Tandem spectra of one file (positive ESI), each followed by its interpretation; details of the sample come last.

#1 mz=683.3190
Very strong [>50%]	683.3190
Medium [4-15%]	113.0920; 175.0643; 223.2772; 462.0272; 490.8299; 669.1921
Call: Ion formula C39H48NaO9+; adduct and structure open. Another ion of the same compound would help confirm this. tR 13.9 min.

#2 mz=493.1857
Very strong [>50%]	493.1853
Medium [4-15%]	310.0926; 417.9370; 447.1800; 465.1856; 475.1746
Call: Tentative composition C28H29O8+. tR 13.7 min.

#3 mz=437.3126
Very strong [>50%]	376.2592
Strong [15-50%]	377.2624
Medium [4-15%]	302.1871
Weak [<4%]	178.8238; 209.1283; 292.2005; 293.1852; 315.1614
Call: Formula candidates: C23H41N4O4+, score 0.33. tR 14.3 min.

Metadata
Organism or sample type: Sorghum bicolor
Acquired on: Orbitrap Fusion
Method: HSS T3 reversed-phase LC, positive ESI, Orbitrap Fusion
Material: root
Strain: accession PI29
Data set: Sorghum Root Metabolomics
Keywords: Sorghum, root, plant
